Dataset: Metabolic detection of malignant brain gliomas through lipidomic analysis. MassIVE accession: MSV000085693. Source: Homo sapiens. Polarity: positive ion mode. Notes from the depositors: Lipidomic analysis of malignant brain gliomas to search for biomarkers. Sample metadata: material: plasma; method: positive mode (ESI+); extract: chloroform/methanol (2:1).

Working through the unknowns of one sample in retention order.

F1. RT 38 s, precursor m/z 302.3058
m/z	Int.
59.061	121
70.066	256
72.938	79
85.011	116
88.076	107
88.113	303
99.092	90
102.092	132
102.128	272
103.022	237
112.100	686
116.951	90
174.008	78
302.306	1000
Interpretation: Ion formula C18H40NO2+; adduct and structure open.

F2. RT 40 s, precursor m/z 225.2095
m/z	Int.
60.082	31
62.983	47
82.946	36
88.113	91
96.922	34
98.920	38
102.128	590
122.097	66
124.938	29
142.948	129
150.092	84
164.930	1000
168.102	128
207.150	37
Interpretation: Low-mass fragments fit 122.097 C8H12N+, 102.128 C6H16N+, 88.113 C5H14N+.

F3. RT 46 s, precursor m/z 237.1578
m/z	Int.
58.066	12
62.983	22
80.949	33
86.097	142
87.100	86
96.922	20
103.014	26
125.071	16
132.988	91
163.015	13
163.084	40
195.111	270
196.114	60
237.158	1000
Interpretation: Precursor loses C3H6 to 195.111. Low-mass fragments fit 86.097 C5H12N+.

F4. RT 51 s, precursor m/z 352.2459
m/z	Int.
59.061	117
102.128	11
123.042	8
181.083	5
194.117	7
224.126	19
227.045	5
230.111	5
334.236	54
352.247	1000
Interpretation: Ion formula C18H35NNaO4+; adduct and structure open. This ion alone may not settle the call.

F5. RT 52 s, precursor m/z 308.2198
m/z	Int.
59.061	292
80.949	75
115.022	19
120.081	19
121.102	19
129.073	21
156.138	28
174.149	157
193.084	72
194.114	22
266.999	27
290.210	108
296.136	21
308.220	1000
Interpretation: Precursor loses H2O to 290.210. Low-mass fragments fit 59.061 C2H7N2+.

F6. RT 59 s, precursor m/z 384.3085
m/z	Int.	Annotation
59.061	902
74.097	65	C4H12N+
103.076	86	C5H11O2+
119.050	55
119.086	1000	C9H11+
133.065	68
384.308	224	C20H43NNaO4+ (precursor)
Interpretation: [M+Na]+ of C20H43NO4; a weak lead is CCCCCCCCCCCCN(CCOCCO)CCOCCO or something close to it. Class: Organonitrogen compounds. This ion alone may not settle the call. Confidence 0.51.

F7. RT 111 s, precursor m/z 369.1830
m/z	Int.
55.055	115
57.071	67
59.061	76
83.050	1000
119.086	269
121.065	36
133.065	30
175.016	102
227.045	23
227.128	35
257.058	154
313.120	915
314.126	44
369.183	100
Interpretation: Formula candidates: C21H25N2O4+ (score 0.13, explains 81%). Low-mass fragments fit 119.086 C9H11+, 83.050 C5H7O+, 59.061 C2H7N2+, 57.071 C4H9+, 55.055 C4H7+.

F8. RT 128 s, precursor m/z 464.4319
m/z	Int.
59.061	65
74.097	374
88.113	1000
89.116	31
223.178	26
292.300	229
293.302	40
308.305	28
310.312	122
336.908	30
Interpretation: Low-mass fragments fit 88.113 C5H14N+, 74.097 C4H12N+, 59.061 C2H7N2+.

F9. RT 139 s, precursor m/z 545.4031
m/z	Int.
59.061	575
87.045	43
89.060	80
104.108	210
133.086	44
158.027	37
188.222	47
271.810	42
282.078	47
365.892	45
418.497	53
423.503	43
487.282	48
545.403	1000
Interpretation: Ion formula C28H58NaO8+; adduct and structure open. This ion alone may not settle the call.

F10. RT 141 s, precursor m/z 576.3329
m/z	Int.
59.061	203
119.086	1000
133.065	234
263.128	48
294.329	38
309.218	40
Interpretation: Low-mass fragments fit 119.086 C9H11+, 59.061 C2H7N2+.

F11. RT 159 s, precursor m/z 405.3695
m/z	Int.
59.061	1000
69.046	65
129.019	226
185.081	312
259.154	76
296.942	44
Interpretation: Formula candidates: C22H49N2O4+ (score 0.20, explains 83%). Low-mass fragments fit 69.046 C3H5N2+, 59.061 C2H7N2+.

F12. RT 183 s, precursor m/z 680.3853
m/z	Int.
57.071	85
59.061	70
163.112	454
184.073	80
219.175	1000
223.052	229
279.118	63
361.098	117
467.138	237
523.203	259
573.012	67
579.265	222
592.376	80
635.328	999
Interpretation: Low-mass fragments fit 59.061 C2H7N2+, 57.071 C4H9+.

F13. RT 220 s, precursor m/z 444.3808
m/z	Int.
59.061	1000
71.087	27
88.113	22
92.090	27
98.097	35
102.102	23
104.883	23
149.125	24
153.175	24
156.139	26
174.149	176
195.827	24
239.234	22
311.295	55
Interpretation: Formula candidates: C24H50N3O4+ (score 0.50, explains 63%). Low-mass fragments fit 59.061 C2H7N2+.

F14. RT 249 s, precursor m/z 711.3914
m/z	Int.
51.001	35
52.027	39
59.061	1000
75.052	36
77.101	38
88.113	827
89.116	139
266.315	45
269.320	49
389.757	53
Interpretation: Low-mass fragments fit 88.113 C5H14N+, 59.061 C2H7N2+.

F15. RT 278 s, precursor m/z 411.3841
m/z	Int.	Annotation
52.902	31
59.061	212
67.055	185	C5H7+
74.097	307
81.071	57	C6H9+
88.113	57
109.102	1000	C8H13+
127.112	55	C8H15O+
266.997	36
Interpretation: C26H51O3+; most likely C26H50O3 as [M+H]+. No structure assigned. Confidence 0.89.

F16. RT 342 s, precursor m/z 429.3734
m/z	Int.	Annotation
57.071	111	C4H9+
71.086	134	C5H11+
74.968	68
147.157	78
165.091	1000	C10H13O2+
205.123	162	C13H17O2+
264.858	72
429.373	717	C29H49O2+ (precursor)
Interpretation: Ion formula C29H49O2+; adduct and structure open. A better scan would help confirm this. Confidence 0.96.

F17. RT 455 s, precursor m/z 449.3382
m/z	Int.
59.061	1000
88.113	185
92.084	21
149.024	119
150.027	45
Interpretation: Formula candidates: C26H45N2O4+ (score 0.78, explains 66%). The first would be C26H44N2O4 as [M+H]+. Assuming C26H45N2O4+: peaks explained: 149.024 C8H5O3+, 88.113 C5H14N+, 59.061 C2H7N2+.

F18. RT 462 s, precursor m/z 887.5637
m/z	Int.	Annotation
67.055	210	C5H7+
71.086	217	C5H11+
79.055	143	C6H7+
81.071	219	C6H9+
85.102	135	C6H13+
91.055	251	C7H7+
93.071	111	C7H9+
95.086	211	C7H11+
97.102	95	C7H13+
105.070	129	C8H9+
119.086	136	C9H11+
341.305	412
627.536	1000	C41H71O4+
628.538	251
Interpretation: Tentatively the lipid PI 38:4 (C47H83O13P, [M+H]+). Confidence 0.64.

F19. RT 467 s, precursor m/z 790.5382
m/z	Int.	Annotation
60.082	29
67.055	47	C5H7+
69.071	26
79.055	36
81.071	41	C6H9+
86.097	170	C5H12N+
91.055	43	C7H7+
93.070	29
95.086	29
125.000	100	C2H6O4P+
184.074	1000	C5H15NO4P+
649.521	154
650.524	46
732.555	71
Interpretation: Ion formula probably C45H77NO8P+. Confidence 0.86.

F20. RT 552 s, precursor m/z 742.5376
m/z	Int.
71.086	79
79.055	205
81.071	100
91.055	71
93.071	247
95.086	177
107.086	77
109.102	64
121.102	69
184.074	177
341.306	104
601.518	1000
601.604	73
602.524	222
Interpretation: Ion formula C41H77NO8P+; adduct and structure open.

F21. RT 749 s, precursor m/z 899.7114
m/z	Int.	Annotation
67.055	88	C5H7+
79.055	88	C6H7+
81.071	121	C6H9+
209.104	60
699.160	84
899.713	1000	C57H96NaO6+ (precursor)
Interpretation: Ion formula probably C57H96NaO6+. Confidence 0.82.

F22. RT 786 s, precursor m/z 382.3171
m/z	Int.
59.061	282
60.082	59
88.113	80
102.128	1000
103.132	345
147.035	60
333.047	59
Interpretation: Low-mass fragments fit 102.128 C6H16N+, 88.113 C5H14N+, 60.082 C3H10N+, 59.061 C2H7N2+.

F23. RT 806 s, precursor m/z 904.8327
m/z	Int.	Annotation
67.055	279	C5H7+
69.071	366	C5H9+
81.071	325	C6H9+
83.086	186	C6H11+
93.071	84	C7H9+
95.086	391	C7H11+
97.102	139	C7H13+
109.102	81	C8H13+
121.101	170	C9H13+
135.117	82	C10H15+
603.536	448	C39H71O4+
604.539	1000
605.544	440
606.550	152
Interpretation: Ion formula C57H110NO6+; adduct and structure open. Class: Glycerolipids. Confidence 0.97.
